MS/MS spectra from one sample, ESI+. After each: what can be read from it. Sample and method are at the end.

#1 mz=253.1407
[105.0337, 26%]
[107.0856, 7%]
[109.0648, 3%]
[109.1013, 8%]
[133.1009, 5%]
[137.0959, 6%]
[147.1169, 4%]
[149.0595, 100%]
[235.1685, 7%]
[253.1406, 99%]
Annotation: By mass alone: 109.1013 C8H13+. No formula scored well. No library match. Eluted at 224 s.

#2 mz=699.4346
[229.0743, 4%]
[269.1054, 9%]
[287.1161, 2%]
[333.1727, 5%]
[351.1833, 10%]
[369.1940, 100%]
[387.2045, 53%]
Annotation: No formula scored well. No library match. Eluted at 227 s.

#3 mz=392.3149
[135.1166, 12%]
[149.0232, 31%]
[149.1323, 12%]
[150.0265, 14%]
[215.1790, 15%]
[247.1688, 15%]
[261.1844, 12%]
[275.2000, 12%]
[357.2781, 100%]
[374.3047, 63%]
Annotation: By mass alone: 149.1323 C11H17+, 135.1166 C10H15+. No formula scored well. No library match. Eluted at 232 s.

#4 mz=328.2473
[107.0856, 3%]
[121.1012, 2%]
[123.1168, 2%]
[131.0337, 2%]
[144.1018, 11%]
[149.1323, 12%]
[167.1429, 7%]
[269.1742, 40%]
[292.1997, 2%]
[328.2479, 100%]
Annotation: By mass alone: 167.1429 C11H19O+, 149.1323 C11H17+, 144.1018 C7H14NO2+, 121.1012 C9H13+, 107.0856 C8H11+. No formula scored well. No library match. Eluted at 233 s.

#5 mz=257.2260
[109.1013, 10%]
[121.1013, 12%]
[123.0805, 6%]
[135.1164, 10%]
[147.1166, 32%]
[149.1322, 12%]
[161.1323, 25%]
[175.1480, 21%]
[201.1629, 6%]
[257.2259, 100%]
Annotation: By mass alone: 161.1323 C12H17+, 149.1322 C11H17+, 147.1166 C11H15+, 135.1164 C10H15+, 121.1013 C9H13+, 109.1013 C8H13+. No formula scored well. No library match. Eluted at 233 s.

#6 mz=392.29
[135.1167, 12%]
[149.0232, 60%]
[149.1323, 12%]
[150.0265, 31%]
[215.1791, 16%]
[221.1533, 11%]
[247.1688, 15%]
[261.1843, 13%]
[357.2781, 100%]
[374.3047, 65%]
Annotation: By mass alone: 149.1323 C11H17+, 135.1167 C10H15+. No formula scored well. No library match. Eluted at 233 s.

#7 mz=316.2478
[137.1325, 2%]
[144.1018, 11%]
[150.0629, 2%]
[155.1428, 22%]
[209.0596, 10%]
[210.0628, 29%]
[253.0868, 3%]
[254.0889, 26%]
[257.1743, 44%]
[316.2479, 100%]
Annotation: By mass alone: 155.1428 C10H19O+, 144.1018 C7H14NO2+. No formula scored well. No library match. Eluted at 233 s.

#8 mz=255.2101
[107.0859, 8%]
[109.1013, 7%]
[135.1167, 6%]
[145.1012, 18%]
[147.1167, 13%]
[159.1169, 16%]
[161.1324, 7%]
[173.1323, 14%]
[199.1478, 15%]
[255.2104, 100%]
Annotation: By mass alone: 173.1323 C13H17+, 161.1324 C12H17+, 159.1169 C12H15+, 147.1167 C11H15+, 145.1012 C11H13+, 135.1167 C10H15+, 109.1013 C8H13+, 107.0859 C8H11+. No formula scored well. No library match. Eluted at 234 s.

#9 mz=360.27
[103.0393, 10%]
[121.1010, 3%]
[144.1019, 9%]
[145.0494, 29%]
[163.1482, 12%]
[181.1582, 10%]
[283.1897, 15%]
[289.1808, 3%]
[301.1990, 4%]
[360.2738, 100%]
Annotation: By mass alone: 163.1482 C12H19+, 144.1019 C7H14NO2+, 121.1010 C9H13+, 103.0393 C4H7O3+. No formula scored well. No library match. Eluted at 234 s.

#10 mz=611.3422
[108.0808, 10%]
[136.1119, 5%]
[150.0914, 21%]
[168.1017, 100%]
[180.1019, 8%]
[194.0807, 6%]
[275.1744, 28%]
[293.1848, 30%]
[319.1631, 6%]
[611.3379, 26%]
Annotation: By mass alone: 150.0914 C9H12NO+, 108.0808 C7H10N+. No formula scored well. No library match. Eluted at 235 s.

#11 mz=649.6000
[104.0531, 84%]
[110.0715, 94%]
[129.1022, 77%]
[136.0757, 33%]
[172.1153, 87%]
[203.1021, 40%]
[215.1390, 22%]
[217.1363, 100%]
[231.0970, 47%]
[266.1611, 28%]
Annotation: By mass alone: 136.0757 C8H10NO+, 129.1022 C6H13N2O+. Often a marker: 136.0757 (tyrosine immonium); isomers are possible. No formula scored well. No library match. Eluted at 240 s.

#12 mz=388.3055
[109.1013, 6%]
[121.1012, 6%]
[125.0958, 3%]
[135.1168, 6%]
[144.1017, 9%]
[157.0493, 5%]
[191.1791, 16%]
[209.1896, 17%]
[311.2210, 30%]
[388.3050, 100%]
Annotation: By mass alone: 144.1017 C7H14NO2+, 135.1168 C10H15+, 125.0958 C8H13O+, 121.1012 C9H13+, 109.1013 C8H13+. No formula scored well. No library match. Eluted at 241 s.

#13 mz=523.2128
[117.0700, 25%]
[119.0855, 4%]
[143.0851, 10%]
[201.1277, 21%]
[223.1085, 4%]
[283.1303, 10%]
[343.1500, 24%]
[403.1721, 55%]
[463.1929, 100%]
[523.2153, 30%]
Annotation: By mass alone: 143.0851 C11H11+, 117.0700 C9H9+. No formula scored well. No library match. Eluted at 242 s.

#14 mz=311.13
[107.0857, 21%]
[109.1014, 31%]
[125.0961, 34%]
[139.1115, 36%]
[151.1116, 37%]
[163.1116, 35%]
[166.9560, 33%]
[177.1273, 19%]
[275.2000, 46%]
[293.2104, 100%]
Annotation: By mass alone: 163.1116 C11H15O+, 151.1116 C10H15O+, 139.1115 C9H15O+, 125.0961 C8H13O+, 109.1014 C8H13+, 107.0857 C8H11+. No formula scored well. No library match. Eluted at 242 s.

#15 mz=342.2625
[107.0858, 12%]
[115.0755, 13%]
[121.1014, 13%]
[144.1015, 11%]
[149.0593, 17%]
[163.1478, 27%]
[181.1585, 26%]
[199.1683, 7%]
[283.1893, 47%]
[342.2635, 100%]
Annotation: By mass alone: 163.1478 C12H19+, 121.1014 C9H13+, 115.0755 C6H11O2+, 107.0858 C8H11+. No formula scored well. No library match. Eluted at 250 s.

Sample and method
The study covers: Homo sapiens, Felis catus
Acquired on: qExactive
Run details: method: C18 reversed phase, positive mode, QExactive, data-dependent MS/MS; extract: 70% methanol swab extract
Study: Fermentation Festival Samples GNPS
